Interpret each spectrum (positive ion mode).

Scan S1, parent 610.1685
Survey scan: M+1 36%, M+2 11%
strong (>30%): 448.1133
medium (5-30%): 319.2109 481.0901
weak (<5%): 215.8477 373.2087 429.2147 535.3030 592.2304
Ranked ion formulas (unconfirmed): C27H33NO13P+ (score 0.44, explains 83%). Elutes at 25.6 min. CE 35.

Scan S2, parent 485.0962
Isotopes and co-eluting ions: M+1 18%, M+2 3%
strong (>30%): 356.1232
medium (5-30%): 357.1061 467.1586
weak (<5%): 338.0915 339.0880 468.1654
Unknown. Elutes at 25.9 min. CE 35.

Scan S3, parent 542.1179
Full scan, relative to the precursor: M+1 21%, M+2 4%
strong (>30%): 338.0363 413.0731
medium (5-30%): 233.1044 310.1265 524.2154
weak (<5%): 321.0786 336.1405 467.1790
Ranked ion formulas (unconfirmed): C19H28NO15S+ (score 0.12, explains 86%). Elutes at 26.3 min. CE 35.

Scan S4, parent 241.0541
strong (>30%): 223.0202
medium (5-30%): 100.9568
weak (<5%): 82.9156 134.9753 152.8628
Ranked ion formulas (unconfirmed): C12H9N4S+ (score 0.26, explains 59%). Elutes at 26.5 min. CE 35.

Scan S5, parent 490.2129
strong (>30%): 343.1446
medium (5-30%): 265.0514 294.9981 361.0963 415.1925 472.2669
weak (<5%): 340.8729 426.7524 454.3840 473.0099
Ranked ion formulas (unconfirmed): C31H28N3O3+ (score 0.14, explains 55%). Elutes at 26.6 min. CE 35.

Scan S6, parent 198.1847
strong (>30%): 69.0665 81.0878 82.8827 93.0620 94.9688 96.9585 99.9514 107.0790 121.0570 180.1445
Ion formula probably C12H24NO+. A better scan would help confirm this. Some main peaks are unassigned, so the spectrum may be mixed. Elutes at 26.8 min. CE 35.

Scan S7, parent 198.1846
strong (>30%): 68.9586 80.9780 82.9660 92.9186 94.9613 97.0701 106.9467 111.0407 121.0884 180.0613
Ion formula probably C12H24NO+. A better scan would help confirm this. Some main peaks are unassigned, so the spectrum may be mixed. Elutes at 26.8 min. CE 35.

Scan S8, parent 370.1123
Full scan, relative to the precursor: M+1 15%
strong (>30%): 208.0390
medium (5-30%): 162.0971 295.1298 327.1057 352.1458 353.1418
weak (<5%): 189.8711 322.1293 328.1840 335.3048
Ranked ion formulas (unconfirmed): C16H20NO9+ (score 0.13, explains 27%). Elutes at 26.9 min. CE 35.

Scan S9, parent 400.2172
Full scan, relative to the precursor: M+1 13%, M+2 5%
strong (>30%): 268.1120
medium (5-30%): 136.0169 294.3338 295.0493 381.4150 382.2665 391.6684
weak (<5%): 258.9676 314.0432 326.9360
Ranked ion formulas (unconfirmed): C19H35N3O2PS+ (score 0.25, explains 37%). Elutes at 27.7 min. CE 35.

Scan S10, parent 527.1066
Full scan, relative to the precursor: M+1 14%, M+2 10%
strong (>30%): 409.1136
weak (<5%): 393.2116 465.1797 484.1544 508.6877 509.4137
Ranked ion formulas (unconfirmed): C23H24KN2O10+ (score 0.10, explains 62%). Elutes at 27.9 min. CE 35.

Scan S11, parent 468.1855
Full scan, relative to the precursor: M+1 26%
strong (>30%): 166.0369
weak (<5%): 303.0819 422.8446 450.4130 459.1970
No confident match or formula. Elutes at 28.5 min. CE 35.

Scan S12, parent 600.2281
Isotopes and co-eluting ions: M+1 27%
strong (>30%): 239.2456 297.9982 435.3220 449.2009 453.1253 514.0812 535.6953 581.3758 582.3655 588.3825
Ion formula probably C27H38NO14+. Some main peaks are unassigned, so the spectrum may be mixed. Elutes at 28.5 min. CE 35.

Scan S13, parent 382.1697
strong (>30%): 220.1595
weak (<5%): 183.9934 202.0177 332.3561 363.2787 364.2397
Unknown. Elutes at 28.6 min. CE 35.

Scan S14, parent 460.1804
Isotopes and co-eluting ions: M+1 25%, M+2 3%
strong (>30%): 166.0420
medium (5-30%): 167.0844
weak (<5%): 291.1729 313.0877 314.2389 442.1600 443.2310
Not annotated. Elutes at 28.8 min. CE 35.

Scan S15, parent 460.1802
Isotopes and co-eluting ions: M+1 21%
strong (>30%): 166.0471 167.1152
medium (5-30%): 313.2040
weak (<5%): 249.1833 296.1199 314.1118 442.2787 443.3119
Unknown. Elutes at 28.9 min. CE 35.

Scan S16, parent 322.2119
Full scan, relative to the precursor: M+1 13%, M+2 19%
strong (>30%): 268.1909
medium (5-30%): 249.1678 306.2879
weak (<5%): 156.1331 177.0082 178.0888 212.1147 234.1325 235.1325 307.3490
Ranked ion formulas (unconfirmed): C17H28N3O3+ (score 0.29, explains 42%). Elutes at 29.4 min. CE 35.

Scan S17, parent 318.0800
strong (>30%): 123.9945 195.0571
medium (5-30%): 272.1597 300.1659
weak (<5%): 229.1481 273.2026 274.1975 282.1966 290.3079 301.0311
Ranked ion formulas (unconfirmed): C18H18Cl2N+ (score 0.15, explains 36%). Elutes at 29.4 min. CE 35.

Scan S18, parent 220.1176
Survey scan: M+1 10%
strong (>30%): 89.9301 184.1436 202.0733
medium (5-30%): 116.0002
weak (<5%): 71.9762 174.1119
Ion formula probably C9H18NO5+. A better scan would help confirm this. Some main peaks are unassigned, so the spectrum may be mixed. Elutes at 29.6 min. CE 35.

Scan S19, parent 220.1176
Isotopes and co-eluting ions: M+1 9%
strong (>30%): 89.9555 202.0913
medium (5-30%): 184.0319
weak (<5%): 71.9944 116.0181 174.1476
Ion formula probably C9H18NO5+. Some main peaks are unassigned, so the spectrum may be mixed. Elutes at 29.6 min. CE 35.

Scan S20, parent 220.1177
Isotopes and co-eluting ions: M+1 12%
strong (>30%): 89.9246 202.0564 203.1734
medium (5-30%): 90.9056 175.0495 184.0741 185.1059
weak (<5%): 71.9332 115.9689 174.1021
Ion formula probably C9H18NO5+. A better scan would help confirm this. Some main peaks are unassigned, so the spectrum may be mixed. Elutes at 29.8 min. CE 35.

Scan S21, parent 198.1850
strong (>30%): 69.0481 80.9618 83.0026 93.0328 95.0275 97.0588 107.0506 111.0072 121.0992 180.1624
Ion formula probably C12H24NO+. Some main peaks are unassigned, so the spectrum may be mixed. Elutes at 29.9 min. CE 35.

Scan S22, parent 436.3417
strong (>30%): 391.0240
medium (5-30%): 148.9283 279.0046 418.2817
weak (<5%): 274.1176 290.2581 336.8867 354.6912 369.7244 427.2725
Ion formula probably C26H46NO4+. Some main peaks are unassigned, so the spectrum may be mixed. Elutes at 30.0 min. CE 35.

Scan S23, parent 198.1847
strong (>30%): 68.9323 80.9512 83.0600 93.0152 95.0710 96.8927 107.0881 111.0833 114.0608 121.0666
Unassigned. Elutes at 30.0 min. CE 35.

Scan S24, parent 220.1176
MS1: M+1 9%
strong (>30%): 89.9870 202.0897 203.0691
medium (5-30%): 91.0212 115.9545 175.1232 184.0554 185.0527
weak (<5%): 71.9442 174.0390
Ion formula probably C9H18NO5+. Some main peaks are unassigned, so the spectrum may be mixed. Elutes at 30.0 min. CE 35.

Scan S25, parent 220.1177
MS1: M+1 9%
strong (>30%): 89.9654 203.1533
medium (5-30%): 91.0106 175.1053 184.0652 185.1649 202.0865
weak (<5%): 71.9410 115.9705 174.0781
Ion formula probably C9H18NO5+. Some main peaks are unassigned, so the spectrum may be mixed. Elutes at 30.1 min. CE 35.

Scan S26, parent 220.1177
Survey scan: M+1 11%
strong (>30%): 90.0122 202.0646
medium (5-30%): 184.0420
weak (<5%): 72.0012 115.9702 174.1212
Ion formula probably C9H18NO5+. A better scan would help confirm this. Some main peaks are unassigned, so the spectrum may be mixed. Elutes at 30.1 min. CE 35.

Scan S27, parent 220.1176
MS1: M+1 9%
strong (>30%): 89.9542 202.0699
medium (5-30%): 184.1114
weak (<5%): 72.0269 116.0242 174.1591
Ion formula probably C9H18NO5+. A better scan would help confirm this. Some main peaks are unassigned, so the spectrum may be mixed. Elutes at 30.2 min. CE 35.

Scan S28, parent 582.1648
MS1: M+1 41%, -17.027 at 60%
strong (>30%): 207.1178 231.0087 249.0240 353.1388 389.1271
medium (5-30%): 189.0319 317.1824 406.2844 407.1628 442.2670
Ranked ion formulas (unconfirmed): C26H34NO10P2+ (score 0.41, explains 74%). Elutes at 31.5 min. CE 35.

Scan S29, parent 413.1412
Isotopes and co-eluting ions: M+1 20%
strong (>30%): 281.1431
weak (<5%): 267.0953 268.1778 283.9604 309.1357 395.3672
Ion formula probably C15H21N6O8+. A better scan would help confirm this. Elutes at 32.4 min. CE 35.

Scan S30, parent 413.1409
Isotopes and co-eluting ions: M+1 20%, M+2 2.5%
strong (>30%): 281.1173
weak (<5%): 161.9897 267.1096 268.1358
Ion formula probably C15H21N6O8+. A better scan would help confirm this. Elutes at 32.4 min. CE 35.

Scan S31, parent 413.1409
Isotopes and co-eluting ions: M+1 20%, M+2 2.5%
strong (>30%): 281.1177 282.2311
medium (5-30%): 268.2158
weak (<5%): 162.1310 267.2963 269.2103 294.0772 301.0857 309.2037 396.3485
Ion formula probably C15H21N6O8+. A better scan would help confirm this. Some main peaks are unassigned, so the spectrum may be mixed. Elutes at 32.4 min. CE 35.

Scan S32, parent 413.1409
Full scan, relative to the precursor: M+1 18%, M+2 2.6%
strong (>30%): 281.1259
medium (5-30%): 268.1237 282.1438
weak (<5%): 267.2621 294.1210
[M+H]+ of C15H20N6O8; best candidate, uncertain: N6-Threonylcarbamoyladenosine, CC(O)C(NC(=O)Nc1ncnc2c1ncn2C1OC(CO)C(O)C1O)C(=O)O. A better scan would help confirm this. Elutes at 32.5 min. CE 35.
Candidates for C15H20N6O8 [M+H]+, with the chance of each: N6-Threonylcarbamoyladenosine, CC(O)C(NC(=O)Nc1ncnc2c1ncn2C1OC(CO)C(O)C1O)C(=O)O: 61% | not listed: 39%

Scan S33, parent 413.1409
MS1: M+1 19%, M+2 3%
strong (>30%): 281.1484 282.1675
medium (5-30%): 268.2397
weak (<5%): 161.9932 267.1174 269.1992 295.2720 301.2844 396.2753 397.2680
Ion formula probably C15H21N6O8+. A better scan would help confirm this. Some main peaks are unassigned, so the spectrum may be mixed. Elutes at 32.6 min. CE 35.

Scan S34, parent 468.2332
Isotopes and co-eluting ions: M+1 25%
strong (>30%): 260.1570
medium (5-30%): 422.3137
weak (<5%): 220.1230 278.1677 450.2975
Ranked ion formulas (unconfirmed): C22H34N3O8+ (score 0.09, explains 64%). Elutes at 33.1 min. CE 35.

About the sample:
Listed for the study as a whole: Petroselinum crispum, blank sample
MS platform: LTQ-FT (Thermo Fisher Scientific)
Sample: tissue: root; cultivar: Paramount; organism: Petroselinum crispum; treatment: cultivation shelf grown, 34S labeled
Title: LC-MS analysis of parsley
